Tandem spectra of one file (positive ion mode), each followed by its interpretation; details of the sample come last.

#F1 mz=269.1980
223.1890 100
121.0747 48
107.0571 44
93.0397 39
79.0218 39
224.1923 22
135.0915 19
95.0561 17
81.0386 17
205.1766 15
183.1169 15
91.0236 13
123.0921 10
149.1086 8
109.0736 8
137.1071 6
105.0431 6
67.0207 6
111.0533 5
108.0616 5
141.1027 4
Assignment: Low-mass fragments fit 137.1071 C8H13N2+, 135.0915 C8H11N2+, 123.0921 C7H11N2+. No formula scored well. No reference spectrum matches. Elutes at 141 s.

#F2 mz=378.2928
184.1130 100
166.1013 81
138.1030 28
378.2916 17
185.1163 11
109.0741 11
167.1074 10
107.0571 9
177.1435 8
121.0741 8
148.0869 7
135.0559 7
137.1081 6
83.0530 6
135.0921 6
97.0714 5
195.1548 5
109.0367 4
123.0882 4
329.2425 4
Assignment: Low-mass fragments fit 148.0869 C8H10N3+, 135.0921 C8H11N2+. No formula scored well. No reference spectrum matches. Elutes at 245 s.

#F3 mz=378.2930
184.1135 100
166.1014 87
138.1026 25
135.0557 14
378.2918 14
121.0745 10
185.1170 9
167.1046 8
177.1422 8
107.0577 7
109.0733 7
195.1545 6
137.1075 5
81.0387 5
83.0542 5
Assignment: Low-mass fragments fit 138.1026 C7H12N3+, 137.1075 C8H13N2+. No formula scored well. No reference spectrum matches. Elutes at 248 s.

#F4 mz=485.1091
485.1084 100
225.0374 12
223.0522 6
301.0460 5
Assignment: Likely siloxane background ion. This scan alone may not settle the call. (p = 0.93). Elutes at 254 s.

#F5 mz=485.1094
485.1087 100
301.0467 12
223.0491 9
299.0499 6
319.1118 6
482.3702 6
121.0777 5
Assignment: Likely siloxane background ion. This scan alone may not settle the call. (p = 0.90). Elutes at 257 s.

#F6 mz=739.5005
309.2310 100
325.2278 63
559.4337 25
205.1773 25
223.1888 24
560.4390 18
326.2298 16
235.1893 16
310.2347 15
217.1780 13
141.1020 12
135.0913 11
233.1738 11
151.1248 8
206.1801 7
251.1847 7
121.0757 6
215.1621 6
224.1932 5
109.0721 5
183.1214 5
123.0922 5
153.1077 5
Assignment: Low-mass fragments fit 141.1020 C7H13N2O+, 135.0913 C8H11N2+, 121.0757 C7H9N2+. No formula scored well. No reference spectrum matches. Elutes at 275 s.

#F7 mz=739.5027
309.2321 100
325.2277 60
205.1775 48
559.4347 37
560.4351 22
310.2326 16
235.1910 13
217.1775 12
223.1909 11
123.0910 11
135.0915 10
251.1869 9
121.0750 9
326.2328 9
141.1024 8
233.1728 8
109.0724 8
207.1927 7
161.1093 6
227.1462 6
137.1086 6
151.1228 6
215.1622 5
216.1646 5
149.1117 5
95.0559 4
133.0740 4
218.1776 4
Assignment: Low-mass fragments fit 151.1228 C9H15N2+, 141.1024 C7H13N2O+, 135.0915 C8H11N2+. No formula scored well. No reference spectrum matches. Elutes at 277 s.

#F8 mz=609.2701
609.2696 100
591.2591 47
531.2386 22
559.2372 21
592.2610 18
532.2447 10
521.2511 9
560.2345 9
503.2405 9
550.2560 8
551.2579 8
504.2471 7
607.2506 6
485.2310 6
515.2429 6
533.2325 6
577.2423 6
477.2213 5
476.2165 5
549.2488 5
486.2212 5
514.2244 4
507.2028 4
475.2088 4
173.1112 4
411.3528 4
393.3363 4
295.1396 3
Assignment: Ion formula probably C34H41O10+. (p = 0.58). Elutes at 279 s.
Chance of each structure for C34H40O10 [M+H]+: 0.43 Scortechinone R, C=C(C)C(O)Cc1c(O)c2c(c3c1OC(C)C3(C)C)OC13C(=CC4(OC)CC1C(C)(C)OC3(CC=C(C)C(=O)O)C4=O)C2=O | 0.57 none of these
Assigned peaks: 295.1396 C12H23O8+ | 485.2310 C31H33O5+ | 507.2028 C29H31O8+ | 515.2429 C32H35O6+ loss of C2H6O4 | 531.2386 C32H35O7+ loss of C2H6O3 | 549.2488 C32H37O8+ loss of C2H4O2 | 550.2560 C32H38O8+• | 577.2423 C33H37O9+ loss of CH4O | 591.2591 C34H39O9+ loss of H2O | 609.2696 C34H41O10+ precursor

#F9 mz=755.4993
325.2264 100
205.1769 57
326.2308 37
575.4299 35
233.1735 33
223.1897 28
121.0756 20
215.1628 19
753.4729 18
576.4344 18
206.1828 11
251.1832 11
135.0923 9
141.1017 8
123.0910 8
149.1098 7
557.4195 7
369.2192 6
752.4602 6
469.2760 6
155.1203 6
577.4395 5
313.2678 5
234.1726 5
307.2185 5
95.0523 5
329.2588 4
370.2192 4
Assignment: Low-mass fragments fit 135.0923 C8H11N2+, 121.0756 C7H9N2+. No formula scored well. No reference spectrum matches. Elutes at 288 s.

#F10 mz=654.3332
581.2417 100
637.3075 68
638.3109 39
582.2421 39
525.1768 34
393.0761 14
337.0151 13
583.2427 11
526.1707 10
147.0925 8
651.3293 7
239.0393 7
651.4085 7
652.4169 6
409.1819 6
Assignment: Ion formula probably C33H54NO8P2+. The call may need more than this one scan. (p = 0.69). Elutes at 297 s.
Chance of each structure for C33H50O8P2 [M+NH4]+: 0.34 CC(C)(C)c1ccc(OP2(=O)OCC3(CO2)COP(=O)(Oc2ccc(C(C)(C)C)cc2C(C)(C)C)OC3)c(C(C)(C)C)c1 | 0.66 none of these
Assigned peaks: 581.2417 C29H43O8P2+ loss of C4H11N | 637.3075 C33H51O8P2+ loss of NH3 | 638.3109 C33H52O8P2+•

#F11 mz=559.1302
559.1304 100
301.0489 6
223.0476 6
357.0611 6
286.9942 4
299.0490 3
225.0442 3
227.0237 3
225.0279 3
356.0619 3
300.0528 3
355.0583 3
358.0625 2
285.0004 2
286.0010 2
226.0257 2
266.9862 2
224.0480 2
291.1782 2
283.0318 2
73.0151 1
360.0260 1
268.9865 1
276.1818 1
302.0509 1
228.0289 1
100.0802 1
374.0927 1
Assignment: Ion formula probably C26H25ClN6NaO3S+. This scan alone may not settle the call. (p = 0.74). Elutes at 299 s.
Chance of each structure for C26H25ClN6O3S [M+Na]+: 0.08 N#CCCN(C1CCCC1)S(=O)(=O)c1ccc(Nc2ncc3c(n2)-c2ccc(Cl)cc2NC(=O)C3)cc1 | 0.03 [C-]#[N+]CCN(C1CCCC1)S(=O)(=O)c1ccc(Nc2ncc3c(n2)-c2ccc(Cl)cc2NC(=O)C3)cc1 | 0.89 none of these
Assigned peaks: 286.9942 C10H5ClN4NaO3+ | 356.0619 C18H15ClN3OS+ | 360.0260 C16H8ClN5NaO2+ | 559.1304 C26H25ClN6NaO3S+ precursor

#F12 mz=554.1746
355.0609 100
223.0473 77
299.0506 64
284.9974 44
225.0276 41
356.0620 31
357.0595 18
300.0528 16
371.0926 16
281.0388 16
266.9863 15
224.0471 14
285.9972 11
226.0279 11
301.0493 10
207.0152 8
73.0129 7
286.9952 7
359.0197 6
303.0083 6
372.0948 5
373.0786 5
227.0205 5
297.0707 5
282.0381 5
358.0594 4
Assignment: Ion formula probably C26H29ClN7O3S+. Another ion of the same compound would help confirm this. (p = 0.64). Elutes at 301 s.
Assigned peaks: 285.9972 C14H7ClN2OS+• | 299.0506 C14H16ClO3S+ | 355.0609 C15H11N6O3S+ | 357.0595 C19H16ClNO2S+• | 358.0594 C18H9ClN7+ | 373.0786 C19H18ClN2O2S+

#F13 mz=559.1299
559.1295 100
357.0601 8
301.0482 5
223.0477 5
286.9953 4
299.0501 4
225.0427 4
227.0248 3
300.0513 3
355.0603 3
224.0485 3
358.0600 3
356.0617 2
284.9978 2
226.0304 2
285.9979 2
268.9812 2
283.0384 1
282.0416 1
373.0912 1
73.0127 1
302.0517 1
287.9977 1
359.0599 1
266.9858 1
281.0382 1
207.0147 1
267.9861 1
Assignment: Ion formula probably C26H25ClN6NaO3S+. This scan alone may not settle the call. (p = 0.74). Elutes at 302 s.
Chance of each structure for C26H25ClN6O3S [M+Na]+: 0.08 N#CCCN(C1CCCC1)S(=O)(=O)c1ccc(Nc2ncc3c(n2)-c2ccc(Cl)cc2NC(=O)C3)cc1 | 0.03 [C-]#[N+]CCN(C1CCCC1)S(=O)(=O)c1ccc(Nc2ncc3c(n2)-c2ccc(Cl)cc2NC(=O)C3)cc1 | 0.89 none of these
Assigned peaks: 356.0617 C18H15ClN3OS+ | 559.1295 C26H25ClN6NaO3S+ precursor

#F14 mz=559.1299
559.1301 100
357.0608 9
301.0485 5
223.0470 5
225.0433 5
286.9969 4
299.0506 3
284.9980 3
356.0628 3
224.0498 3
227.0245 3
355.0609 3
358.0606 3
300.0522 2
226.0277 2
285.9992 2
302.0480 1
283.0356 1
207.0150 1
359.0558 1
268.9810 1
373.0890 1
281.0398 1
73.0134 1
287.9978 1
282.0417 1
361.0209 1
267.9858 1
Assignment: Ion formula probably C26H25ClN6NaO3S+. This scan alone may not settle the call. (p = 0.74). Elutes at 304 s.
Chance of each structure for C26H25ClN6O3S [M+Na]+: 0.08 N#CCCN(C1CCCC1)S(=O)(=O)c1ccc(Nc2ncc3c(n2)-c2ccc(Cl)cc2NC(=O)C3)cc1 | 0.03 [C-]#[N+]CCN(C1CCCC1)S(=O)(=O)c1ccc(Nc2ncc3c(n2)-c2ccc(Cl)cc2NC(=O)C3)cc1 | 0.89 none of these
Assigned peaks: 226.0277 C8H8N3O3S+ | 285.9992 C11H6ClN3NaO3+ | 358.0606 C20H14ClNNaO2+ | 359.0558 C19H13ClN2NaO2+ | 559.1301 C26H25ClN6NaO3S+ precursor

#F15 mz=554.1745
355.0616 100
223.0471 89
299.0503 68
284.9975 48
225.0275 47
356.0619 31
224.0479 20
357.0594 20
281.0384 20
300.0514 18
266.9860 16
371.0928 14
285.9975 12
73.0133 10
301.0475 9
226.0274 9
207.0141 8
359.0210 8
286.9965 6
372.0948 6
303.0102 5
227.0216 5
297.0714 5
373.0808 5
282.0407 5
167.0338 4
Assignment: Ion formula probably C26H29ClN7O3S+. Another ion of the same compound would help confirm this. (p = 0.56). Elutes at 304 s.
Assigned peaks: 227.0216 C9H8ClN2O3+ | 297.0714 C15H18ClO2S+

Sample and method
Organism: Moorena bouillonii
MS platform: impact HD
Sample metadata: latitude and longitude as deposited: 5.89 N, 162.06 W; material: cyanobacterial biomass; shrimp association: shrimp; extract: dichloromethane-methanol (2:1); setting: Palmyra Atoll
Dataset: Moorena bouillonii extracts
